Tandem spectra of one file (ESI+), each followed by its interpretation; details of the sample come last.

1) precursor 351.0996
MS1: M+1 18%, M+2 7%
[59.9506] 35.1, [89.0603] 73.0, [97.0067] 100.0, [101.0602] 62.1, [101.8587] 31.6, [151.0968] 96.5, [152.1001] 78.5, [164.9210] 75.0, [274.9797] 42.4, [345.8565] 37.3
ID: The ion is C19H20KO4+. Another ion of the same compound would help confirm this. Retention time: 1201 s. Collision energy 27.5.

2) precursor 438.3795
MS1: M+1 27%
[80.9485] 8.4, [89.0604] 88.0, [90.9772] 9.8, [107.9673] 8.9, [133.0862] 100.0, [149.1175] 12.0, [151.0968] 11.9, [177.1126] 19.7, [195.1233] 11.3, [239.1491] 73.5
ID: Likely formula C23H48O6 ([M+NH4]+, ion C23H52NO6+). Class: Organooxygen compounds. Confidence 0.87. Retention time: 1202 s. Collision energy 27.5.
Possible structures for C23H48O6 [M+NH4]+ (probability): 2-[2-[2-[2-(2-tridecoxyethoxy)ethoxy]ethoxy]ethoxy]ethanol, CCCCCCCCCCCCCOCCOCCOCCOCCOCCO 0.13 | CCCCCCCCCCCC(C)OCCOCCOCCOCCOCCO (in silico) 0.08 | CCCCCCCC(CCCCC)OCCOCCOCCOCCOCCO 0.03 | something else 0.76
Assigned peaks: m/z 149.1175 C7H17O3+ | m/z 151.0968 C6H15O4+ | m/z 195.1233 C8H19O5+ | m/z 239.1491 C10H23O6+

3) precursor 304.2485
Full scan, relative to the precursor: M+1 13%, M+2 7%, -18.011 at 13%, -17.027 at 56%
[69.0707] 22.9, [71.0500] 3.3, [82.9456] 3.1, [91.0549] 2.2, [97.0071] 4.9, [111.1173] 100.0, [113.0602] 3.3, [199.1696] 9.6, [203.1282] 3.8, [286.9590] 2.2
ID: [M+NH4]+ of C16H30O4, probably 2,2,4-Trimethyl-1,3-pentadienol diisobutyrate, CC(C)C(=O)OCC(C)(C)C(OC(=O)C(C)C)C(C)C. Confidence 0.87. Retention time: 1202 s. Collision energy 27.5.
Possible structures for C16H30O4 [M+NH4]+ (probability): 2,2,4-Trimethyl-1,3-pentadienol diisobutyrate, CC(C)C(=O)OCC(C)(C)C(OC(=O)C(C)C)C(C)C 0.87 | (3-butanoyloxy-2,2,4-trimethylpentyl) butanoate, CCCC(=O)OCC(C)(C)C(OC(=O)CCC)C(C)C 0.04 | something else 0.09
Assigned peaks: m/z 69.0707 C5H9+ | m/z 111.1173 C8H15+ | m/z 199.1696 C12H23O2+

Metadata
Organism: Homo sapiens
Instrument: Thermo Q Exactive Orbitrap
Preparation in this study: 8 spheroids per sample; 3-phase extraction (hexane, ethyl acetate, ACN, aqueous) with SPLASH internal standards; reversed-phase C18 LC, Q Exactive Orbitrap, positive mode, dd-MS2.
This injection: material: Adipocyte spheroids; strain: TERT-hWA; extract: ACN phase; time: day 6; treatment: adipogenic differentiation cocktail; method: ACN phase; reversed phase C18; positive mode
Title: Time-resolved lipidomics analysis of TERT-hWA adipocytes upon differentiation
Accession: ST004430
